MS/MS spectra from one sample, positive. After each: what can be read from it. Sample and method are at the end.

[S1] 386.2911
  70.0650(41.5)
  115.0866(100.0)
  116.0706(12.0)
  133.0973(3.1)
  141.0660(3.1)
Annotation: Ion formula probably C21H40NO5+. Another ion of the same compound would help confirm this. Some main peaks are unassigned, so the spectrum may be mixed. It comes off at 8.9 min.

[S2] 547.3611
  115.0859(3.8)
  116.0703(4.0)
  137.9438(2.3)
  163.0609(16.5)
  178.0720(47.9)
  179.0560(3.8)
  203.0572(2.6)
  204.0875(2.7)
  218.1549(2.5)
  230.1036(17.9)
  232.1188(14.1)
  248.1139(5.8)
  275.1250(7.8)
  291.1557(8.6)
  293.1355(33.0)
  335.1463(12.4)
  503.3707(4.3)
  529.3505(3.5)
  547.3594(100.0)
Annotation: Ion formula probably C27H56KO8+. Another ion of the same compound would help confirm this. It comes off at 9.0 min.

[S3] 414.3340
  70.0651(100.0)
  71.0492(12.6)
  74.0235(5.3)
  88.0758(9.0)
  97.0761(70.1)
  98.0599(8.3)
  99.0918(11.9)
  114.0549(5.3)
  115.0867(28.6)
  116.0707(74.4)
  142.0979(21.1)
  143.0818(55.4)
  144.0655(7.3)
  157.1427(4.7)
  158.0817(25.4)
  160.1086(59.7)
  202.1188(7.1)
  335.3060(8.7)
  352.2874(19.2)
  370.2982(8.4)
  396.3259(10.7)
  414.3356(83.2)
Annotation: Formula candidates: C22H44N3O4+ (score 0.88, explains 89%). Top candidate: [M+H]+ of C22H43N3O4. Assuming C22H44N3O4+: peaks explained: 335.3060 C21H39N2O+, 202.1188 C8H16N3O3+, 160.1086 C6H14N3O2+, 158.0817 C7H12NO3+, 144.0655 C6H10NO3+, 143.0818 C6H11N2O2+, 142.0979 C6H12N3O+, 116.0707 C5H10NO2+, 115.0867 C5H11N2O+, 114.0549 C5H8NO2+, 99.0918 C5H11N2+, 98.0599 C5H8NO+, 97.0761 C5H9N2+, 88.0758 C4H10NO+, 74.0235 C2H4NO2+, 71.0492 C4H7O+, 70.0651 C4H8N+. It comes off at 9.0 min.

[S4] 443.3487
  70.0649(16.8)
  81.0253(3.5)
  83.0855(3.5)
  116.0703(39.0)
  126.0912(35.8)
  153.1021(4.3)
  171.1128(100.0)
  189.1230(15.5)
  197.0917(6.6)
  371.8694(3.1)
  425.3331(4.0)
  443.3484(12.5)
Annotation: Ion C24H47N2O5+, likely [M+H]+ of C24H46N2O5; structure open. It comes off at 9.1 min.
Fragment ions: 70.0649 C4H8N+ | 116.0703 C5H10NO2+ | 126.0912 C7H12NO+ | 153.1021 C8H13N2O+ | 171.1128 C8H15N2O2+ | 189.1230 C8H17N2O3+ | 197.0917 C9H13N2O3+ | 443.3484 precursor

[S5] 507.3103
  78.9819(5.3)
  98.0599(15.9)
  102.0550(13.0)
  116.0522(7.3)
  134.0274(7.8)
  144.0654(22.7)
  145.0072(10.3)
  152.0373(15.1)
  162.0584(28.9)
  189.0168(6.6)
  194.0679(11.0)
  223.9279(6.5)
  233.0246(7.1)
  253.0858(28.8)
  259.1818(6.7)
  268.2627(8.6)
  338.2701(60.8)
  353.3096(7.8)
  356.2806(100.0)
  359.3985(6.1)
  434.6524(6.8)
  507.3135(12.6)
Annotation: Small ions: 144.0654 C6H10NO3+, 102.0550 C4H8NO2+. Formula candidates: C24H47N2O7S+ (score 0.14, explains 87%). It comes off at 9.1 min.

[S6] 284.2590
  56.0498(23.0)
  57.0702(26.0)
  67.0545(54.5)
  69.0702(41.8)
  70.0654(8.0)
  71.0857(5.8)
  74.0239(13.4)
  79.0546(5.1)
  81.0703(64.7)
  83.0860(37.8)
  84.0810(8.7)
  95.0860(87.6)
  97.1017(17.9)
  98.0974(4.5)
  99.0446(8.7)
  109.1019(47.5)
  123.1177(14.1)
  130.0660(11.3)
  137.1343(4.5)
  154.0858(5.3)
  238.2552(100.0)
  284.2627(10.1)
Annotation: Ion C17H34NO2+, likely [M+H]+ of C17H33NO2; structure open. It comes off at 9.1 min.
Fragment ions: 56.0498 C3H6N+ | 57.0702 C4H9+ | 67.0545 C5H7+ | 69.0702 C5H9+ | 70.0654 C4H8N+ | 71.0857 C5H11+ | 74.0239 C2H4NO2+ | 79.0546 C6H7+ | 81.0703 C6H9+ | 83.0860 C6H11+ | 84.0810 C5H10N+ | 95.0860 C7H11+ (loss of C10H23NO2) | 97.1017 C7H13+ (loss of C10H21NO2) | 98.0974 C6H12N+ (loss of C11H22O2) | 99.0446 C5H7O2+ (loss of C12H27N) | 109.1019 C8H13+ (loss of C9H21NO2) | 123.1177 C9H15+ (loss of C8H19NO2)
Candidates for C17H33NO2 [M+H]+, with the chance of each: CCCCCCCCCCCC1CCCC(C(=O)O)N1 (in silico) 0.09 | CCCCCCC=CCCCCCCCC(N)C(=O)O (in silico) 0.08 | 5-dodecylpyrrolidine-2-carboxylic acid, CCCCCCCCCCCCC1CCC(C(=O)O)N1 0.08 | other 0.75

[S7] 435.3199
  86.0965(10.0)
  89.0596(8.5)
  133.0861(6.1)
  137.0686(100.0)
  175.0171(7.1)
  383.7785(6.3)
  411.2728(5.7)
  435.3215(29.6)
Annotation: Ion C23H44N2NaO4+, likely [M+Na]+ of C23H44N2O4; structure open. Likely class: Carboxylic acids and derivatives. Another ion of the same compound would help confirm this. It comes off at 9.1 min.
Fragment ions: 86.0965 C5H12N+ | 137.0686 C5H10N2NaO+ | 435.3215 precursor

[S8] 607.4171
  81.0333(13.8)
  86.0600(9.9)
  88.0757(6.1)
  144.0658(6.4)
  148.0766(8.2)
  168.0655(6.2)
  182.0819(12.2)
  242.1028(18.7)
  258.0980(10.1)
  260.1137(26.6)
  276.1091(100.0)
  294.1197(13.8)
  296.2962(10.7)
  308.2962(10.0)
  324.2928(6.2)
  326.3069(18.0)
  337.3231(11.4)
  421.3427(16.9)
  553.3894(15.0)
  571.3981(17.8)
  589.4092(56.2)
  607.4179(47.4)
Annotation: Small ions: 168.0655 C8H10NO3+, 144.0658 C6H10NO3+, 88.0757 C4H10NO+, 86.0600 C4H8NO+. It comes off at 9.1 min.

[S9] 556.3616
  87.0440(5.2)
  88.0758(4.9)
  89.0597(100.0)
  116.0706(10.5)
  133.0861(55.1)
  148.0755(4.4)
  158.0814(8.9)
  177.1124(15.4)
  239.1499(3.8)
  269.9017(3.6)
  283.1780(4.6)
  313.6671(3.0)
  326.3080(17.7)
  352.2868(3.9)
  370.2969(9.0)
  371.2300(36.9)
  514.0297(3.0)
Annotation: Small ions: 158.0814 C7H12NO3+, 133.0861 C6H13O3+, 116.0706 C5H10NO2+, 89.0597 C4H9O2+, 87.0440 C4H7O2+. It comes off at 9.2 min.

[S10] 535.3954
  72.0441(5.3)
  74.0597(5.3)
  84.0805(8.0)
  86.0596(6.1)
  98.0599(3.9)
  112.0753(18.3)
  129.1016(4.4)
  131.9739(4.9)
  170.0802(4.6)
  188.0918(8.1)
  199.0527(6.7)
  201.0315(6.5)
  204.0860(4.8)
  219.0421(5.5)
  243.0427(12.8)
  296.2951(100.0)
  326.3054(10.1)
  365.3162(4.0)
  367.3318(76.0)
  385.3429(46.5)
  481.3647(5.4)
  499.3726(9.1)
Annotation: Small ions: 86.0596 C4H8NO+, 84.0805 C5H10N+, 74.0597 C3H8NO+, 72.0441 C3H6NO+. It comes off at 9.2 min.

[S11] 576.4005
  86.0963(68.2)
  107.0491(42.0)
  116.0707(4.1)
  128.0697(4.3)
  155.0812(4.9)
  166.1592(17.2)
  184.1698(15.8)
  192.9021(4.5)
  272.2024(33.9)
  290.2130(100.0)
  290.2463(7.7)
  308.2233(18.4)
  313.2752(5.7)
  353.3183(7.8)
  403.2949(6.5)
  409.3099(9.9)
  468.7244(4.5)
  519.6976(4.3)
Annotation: Small ions: 166.1592 C11H20N+, 107.0491 C7H7O+, 86.0963 C5H12N+. It comes off at 9.2 min.

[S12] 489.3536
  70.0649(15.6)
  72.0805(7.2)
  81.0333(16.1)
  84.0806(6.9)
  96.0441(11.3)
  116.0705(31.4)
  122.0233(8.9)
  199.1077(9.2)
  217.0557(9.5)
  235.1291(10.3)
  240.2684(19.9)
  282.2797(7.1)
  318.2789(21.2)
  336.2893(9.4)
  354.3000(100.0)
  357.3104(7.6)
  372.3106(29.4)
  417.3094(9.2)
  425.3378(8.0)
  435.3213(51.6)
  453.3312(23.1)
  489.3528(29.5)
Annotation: Neutral losses: 2 H2O to 453.3312, 3 H2O to 435.3213. Formula candidates: C25H49N2O7+ (score 0.67, explains 91%). Top candidate: [M+H]+ of C25H48N2O7. Assuming C25H49N2O7+: assigned ions: 453.3312 C25H45N2O5+, 435.3213 C25H43N2O4+, 425.3378 C24H45N2O4+, 372.3106 C21H42NO4+, 357.3104 C20H41N2O3+, 354.3000 C21H40NO3+, 336.2893 C21H38NO2+, 282.2797 C18H36NO+, 240.2684 C16H34N+, 235.1291 C9H19N2O5+, 199.1077 C9H15N2O3+, 122.0233 C6H4NO2+, 116.0705 C5H10NO2+, 96.0441 C5H6NO+, 84.0806 C5H10N+, 81.0333 C5H5O+, 72.0805 C4H10N+, 70.0649 C4H8N+. It comes off at 9.2 min.

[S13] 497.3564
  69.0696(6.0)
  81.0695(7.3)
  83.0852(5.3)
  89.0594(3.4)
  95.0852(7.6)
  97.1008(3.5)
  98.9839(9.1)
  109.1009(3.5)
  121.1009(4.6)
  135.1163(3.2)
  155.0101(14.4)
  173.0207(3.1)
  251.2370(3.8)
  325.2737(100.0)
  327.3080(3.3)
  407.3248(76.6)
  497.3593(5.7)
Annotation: Ion C25H50N2NaO6+, likely [M+Na]+ of C25H50N2O6; structure open. Another ion of the same compound would help confirm this. It comes off at 9.2 min.
Fragment ions: 69.0696 C5H9+ | 81.0695 C6H9+ | 83.0852 C6H11+ | 95.0852 C7H11+ | 121.1009 C9H13+ | 325.2737 C20H37O3+ (loss of C5H13N2NaO3) | 407.3248 C22H44N2NaO3+ (loss of C3H6O3) | 497.3593 precursor

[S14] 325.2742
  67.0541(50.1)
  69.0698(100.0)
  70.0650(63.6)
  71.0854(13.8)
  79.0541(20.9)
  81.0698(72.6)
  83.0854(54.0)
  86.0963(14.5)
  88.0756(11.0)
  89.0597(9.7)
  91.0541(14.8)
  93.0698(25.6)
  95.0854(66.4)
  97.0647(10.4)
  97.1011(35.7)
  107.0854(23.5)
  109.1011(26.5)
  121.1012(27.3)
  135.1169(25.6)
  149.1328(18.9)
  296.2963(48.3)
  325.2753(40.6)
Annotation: Small ions: 149.1328 C11H17+, 135.1169 C10H15+, 121.1012 C9H13+, 109.1011 C8H13+, 107.0854 C8H11+, 97.1011 C7H13+, 97.0647 C6H9O+, 95.0854 C7H11+, 93.0698 C7H9+, 91.0541 C7H7+, 89.0597 C4H9O2+, 88.0756 C4H10NO+, 86.0963 C5H12N+, 83.0854 C6H11+, 81.0698 C6H9+, 79.0541 C6H7+, 71.0854 C5H11+, 70.0650 C4H8N+, 69.0698 C5H9+, 67.0541 C5H7+. It comes off at 9.3 min.

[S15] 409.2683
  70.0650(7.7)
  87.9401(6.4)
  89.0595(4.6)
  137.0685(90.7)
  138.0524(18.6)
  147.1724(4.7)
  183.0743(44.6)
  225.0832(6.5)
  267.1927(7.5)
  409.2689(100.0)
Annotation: Ion formula probably C20H38N2NaO5+. It comes off at 9.3 min.
Fragment ions: 70.0650 C4H8N+ | 137.0685 C5H10N2NaO+ | 138.0524 C5H9NNaO2+ | 183.0743 C6H12N2NaO3+ | 409.2689 precursor

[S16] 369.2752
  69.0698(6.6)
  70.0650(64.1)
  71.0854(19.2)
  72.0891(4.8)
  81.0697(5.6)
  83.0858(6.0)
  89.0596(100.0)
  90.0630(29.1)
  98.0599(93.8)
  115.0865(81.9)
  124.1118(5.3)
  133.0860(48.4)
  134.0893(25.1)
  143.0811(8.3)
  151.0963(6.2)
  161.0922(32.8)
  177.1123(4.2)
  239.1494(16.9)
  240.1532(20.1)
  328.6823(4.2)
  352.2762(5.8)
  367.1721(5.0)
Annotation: Ion C20H37N2O4+, likely [M+H]+ of C20H36N2O4; structure open. It comes off at 9.3 min.
Fragment ions: 69.0698 C5H9+ | 70.0650 C4H8N+ | 71.0854 C5H11+ | 81.0697 C6H9+ | 83.0858 C6H11+ | 98.0599 C5H8NO+ | 115.0865 C5H11N2O+ | 124.1118 C8H14N+ | 143.0811 C6H11N2O2+ | 151.0963 C6H15O4+ | 161.0922 C6H13N2O3+

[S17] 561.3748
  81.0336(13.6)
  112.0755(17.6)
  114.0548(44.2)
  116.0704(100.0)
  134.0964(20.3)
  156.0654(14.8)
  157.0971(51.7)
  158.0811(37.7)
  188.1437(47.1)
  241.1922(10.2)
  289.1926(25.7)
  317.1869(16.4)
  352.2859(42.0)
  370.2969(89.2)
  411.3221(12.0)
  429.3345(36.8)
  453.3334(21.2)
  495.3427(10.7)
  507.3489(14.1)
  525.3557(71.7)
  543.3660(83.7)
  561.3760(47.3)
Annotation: Formula candidates: C28H53N2O9+ (score 0.78, explains 89%). Top candidate: [M+H]+ of C28H52N2O9. Assuming C28H53N2O9+: peaks explained: 543.3660 C28H51N2O8+, 525.3557 C28H49N2O7+, 495.3427 C27H47N2O6+, 453.3334 C25H45N2O5+, 429.3345 C23H45N2O5+, 411.3221 C23H43N2O4+, 370.2969 C21H40NO4+, 352.2859 C21H38NO3+, 241.1922 C13H25N2O2+, 188.1437 C13H18N+, 158.0811 C7H12NO3+, 157.0971 C7H13N2O2+, 156.0654 C7H10NO3+, 134.0964 C9H12N+, 116.0704 C5H10NO2+, 114.0548 C5H8NO2+, 112.0755 C6H10NO+, 81.0336 C5H5O+. It comes off at 9.3 min.

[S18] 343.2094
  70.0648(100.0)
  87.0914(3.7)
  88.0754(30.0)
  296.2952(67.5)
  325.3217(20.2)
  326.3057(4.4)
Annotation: Small ions: 88.0754 C4H10NO+, 70.0648 C4H8N+. It comes off at 9.3 min.

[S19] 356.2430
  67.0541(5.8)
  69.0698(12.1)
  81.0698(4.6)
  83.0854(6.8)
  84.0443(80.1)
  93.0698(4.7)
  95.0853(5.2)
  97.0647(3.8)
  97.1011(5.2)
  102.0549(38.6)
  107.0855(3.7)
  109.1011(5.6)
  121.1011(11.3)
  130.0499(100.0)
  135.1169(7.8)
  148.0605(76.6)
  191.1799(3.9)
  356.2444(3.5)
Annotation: Tentatively the lipid FA 14:1 amide of glutamic acid (C19H33NO5, [M+H]+). It comes off at 9.4 min.
Fragment ions: 67.0541 C5H7+ | 69.0698 C5H9+ | 81.0698 C6H9+ | 83.0854 C6H11+ | 84.0443 C4H6NO+ | 93.0698 C7H9+ | 95.0853 C7H11+ | 97.1011 C7H13+ | 102.0549 C4H8NO2+ | 109.1011 C8H13+ | 121.1011 C9H13+ | 130.0499 C5H8NO3+ | 135.1169 C10H15+ | 148.0605 C5H10NO4+ | 356.2444 precursor

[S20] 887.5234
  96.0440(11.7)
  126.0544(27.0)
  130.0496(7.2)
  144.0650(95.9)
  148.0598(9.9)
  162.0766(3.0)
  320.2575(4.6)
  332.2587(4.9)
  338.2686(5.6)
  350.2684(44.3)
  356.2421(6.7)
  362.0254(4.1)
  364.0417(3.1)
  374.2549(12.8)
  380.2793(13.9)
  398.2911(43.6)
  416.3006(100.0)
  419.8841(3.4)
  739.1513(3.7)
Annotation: Small ions: 144.0650 C6H10NO3+, 130.0496 C5H8NO3+. It comes off at 9.4 min.

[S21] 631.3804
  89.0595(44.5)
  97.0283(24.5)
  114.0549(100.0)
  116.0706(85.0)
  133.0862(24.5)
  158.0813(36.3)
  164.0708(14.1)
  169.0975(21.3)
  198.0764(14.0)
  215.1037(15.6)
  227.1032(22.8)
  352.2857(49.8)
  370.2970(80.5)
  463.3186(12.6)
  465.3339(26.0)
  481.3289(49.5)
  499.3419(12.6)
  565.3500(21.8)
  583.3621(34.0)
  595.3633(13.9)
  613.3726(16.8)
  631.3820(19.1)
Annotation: Formula candidates: C31H55N2O11+ (score 0.78, explains 88%). Top candidate: [M+H]+ of C31H54N2O11. Assuming C31H55N2O11+: assigned ions: 613.3726 C31H53N2O10+, 565.3500 C30H49N2O8+, 481.3289 C26H45N2O6+, 465.3339 C26H45N2O5+, 463.3186 C26H43N2O5+, 370.2970 C21H40NO4+, 352.2857 C21H38NO3+, 227.1032 C10H15N2O4+, 215.1037 C9H15N2O4+, 198.0764 C9H12NO4+, 169.0975 C8H13N2O2+, 164.0708 C9H10NO2+, 158.0813 C7H12NO3+, 133.0862 C6H13O3+, 116.0706 C5H10NO2+, 114.0549 C5H8NO2+, 97.0283 C5H5O2+, 89.0595 C4H9O2+. It comes off at 9.5 min.

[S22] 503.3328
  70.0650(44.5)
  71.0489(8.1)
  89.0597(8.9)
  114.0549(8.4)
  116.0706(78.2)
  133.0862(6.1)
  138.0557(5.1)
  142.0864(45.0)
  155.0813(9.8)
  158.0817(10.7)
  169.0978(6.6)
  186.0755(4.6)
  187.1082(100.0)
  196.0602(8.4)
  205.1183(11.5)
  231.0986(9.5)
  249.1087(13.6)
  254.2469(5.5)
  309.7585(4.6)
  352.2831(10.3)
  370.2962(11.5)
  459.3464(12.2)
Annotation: Small ions: 158.0817 C7H12NO3+, 142.0864 C7H12NO2+, 138.0557 C7H8NO2+, 133.0862 C6H13O3+, 116.0706 C5H10NO2+, 114.0549 C5H8NO2+, 89.0597 C4H9O2+, 70.0650 C4H8N+. Formula candidates: C25H47N2O8+ (score 0.50, explains 96%). It comes off at 9.5 min.

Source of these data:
Organism or sample type: Burkholderia
MS platform: Orbitrap ID-X
Study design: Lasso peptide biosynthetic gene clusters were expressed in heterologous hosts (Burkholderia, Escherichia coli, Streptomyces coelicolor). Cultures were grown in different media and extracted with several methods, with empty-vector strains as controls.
Medium: M20
Method: Orbitrap ID-X LC-MS/MS
Extract: butanol
Dataset: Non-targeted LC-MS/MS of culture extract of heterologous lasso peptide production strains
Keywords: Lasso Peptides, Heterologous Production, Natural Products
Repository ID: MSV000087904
